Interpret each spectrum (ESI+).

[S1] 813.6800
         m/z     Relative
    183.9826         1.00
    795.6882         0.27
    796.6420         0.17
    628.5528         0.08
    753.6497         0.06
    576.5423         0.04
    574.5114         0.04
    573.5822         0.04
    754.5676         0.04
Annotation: Tentative composition C51H90NO6+. What was isolated is the M+1 isotope of that ion. Retention 1541 s.

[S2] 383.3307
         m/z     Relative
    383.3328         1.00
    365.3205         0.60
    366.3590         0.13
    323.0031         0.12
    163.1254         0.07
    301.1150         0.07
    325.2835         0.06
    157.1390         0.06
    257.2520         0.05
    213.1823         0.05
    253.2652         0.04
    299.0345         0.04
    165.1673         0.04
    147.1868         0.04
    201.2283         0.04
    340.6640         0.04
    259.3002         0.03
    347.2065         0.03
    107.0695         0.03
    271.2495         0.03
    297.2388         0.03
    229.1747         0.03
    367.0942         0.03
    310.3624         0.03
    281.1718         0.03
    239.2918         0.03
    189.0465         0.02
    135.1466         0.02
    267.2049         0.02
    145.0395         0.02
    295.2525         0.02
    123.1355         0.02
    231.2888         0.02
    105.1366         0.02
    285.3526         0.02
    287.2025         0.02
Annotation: Ranked ion formulas (unconfirmed): C27H43O+, score 0.37. Mass differences fit H2O to 365.3205. Retention 81 s.

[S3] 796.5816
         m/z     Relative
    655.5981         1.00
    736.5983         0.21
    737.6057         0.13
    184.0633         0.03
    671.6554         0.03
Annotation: Composition C45H83NO8P+; not identified further. This scan alone may not settle the call. Retention 1355 s.

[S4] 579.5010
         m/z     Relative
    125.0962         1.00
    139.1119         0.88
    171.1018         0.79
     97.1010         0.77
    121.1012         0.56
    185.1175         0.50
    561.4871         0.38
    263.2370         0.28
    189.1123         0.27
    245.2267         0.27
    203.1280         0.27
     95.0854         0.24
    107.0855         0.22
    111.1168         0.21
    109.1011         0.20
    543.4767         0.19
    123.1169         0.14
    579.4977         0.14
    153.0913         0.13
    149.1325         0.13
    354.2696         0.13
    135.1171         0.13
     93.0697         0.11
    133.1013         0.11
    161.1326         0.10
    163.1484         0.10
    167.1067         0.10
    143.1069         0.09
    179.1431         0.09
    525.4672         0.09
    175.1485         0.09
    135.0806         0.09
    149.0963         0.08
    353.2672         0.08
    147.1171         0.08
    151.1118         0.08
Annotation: Fragments with one fitting formula: 171.1018 C9H15O3+, 163.1484 C12H19+, 161.1326 C12H17+, 153.0913 C9H13O2+, 151.1118 C10H15O+, 149.1325 C11H17+, 149.0963 C10H13O+, 147.1171 C11H15+, 143.1069 C8H15O2+, 139.1119 C9H15O+, 135.1171 C10H15+, 135.0806 C9H11O+, 133.1013 C10H13+, 125.0962 C8H13O+, 123.1169 C9H15+, 121.1012 C9H13+, 111.1168 C8H15+, 109.1011 C8H13+, 107.0855 C8H11+, 97.1010 C7H13+, 95.0854 C7H11+, 93.0697 C7H9+. Retention 585 s.

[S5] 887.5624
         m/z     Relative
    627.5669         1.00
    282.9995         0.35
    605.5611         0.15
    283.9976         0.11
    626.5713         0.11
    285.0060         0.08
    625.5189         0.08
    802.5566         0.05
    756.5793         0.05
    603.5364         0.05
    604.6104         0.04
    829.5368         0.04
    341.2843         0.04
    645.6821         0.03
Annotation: Tentative composition C47H84O13P+. This scan alone may not settle the call. Retention 1042 s.

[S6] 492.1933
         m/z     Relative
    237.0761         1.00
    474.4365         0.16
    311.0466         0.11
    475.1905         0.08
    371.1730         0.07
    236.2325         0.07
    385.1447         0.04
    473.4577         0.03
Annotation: Ranked ion formulas (unconfirmed): C28H31NO5P+, score 0.09. Retention 937 s.

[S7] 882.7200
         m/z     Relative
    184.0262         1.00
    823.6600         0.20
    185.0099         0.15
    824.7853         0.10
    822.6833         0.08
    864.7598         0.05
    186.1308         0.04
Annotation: Tentative composition C52H99NO7P+. What was isolated is the M+2 isotope of that ion. Retention 1500 s.

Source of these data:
Sample origin: Homo sapiens
Instrument: LTQ Velos ETD
Study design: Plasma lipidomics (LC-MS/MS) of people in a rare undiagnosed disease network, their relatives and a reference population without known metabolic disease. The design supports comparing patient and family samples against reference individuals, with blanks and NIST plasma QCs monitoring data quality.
Material: blood plasma
Clinical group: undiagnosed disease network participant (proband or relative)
Method: LC-MS/MS lipidomics positive mode
Study: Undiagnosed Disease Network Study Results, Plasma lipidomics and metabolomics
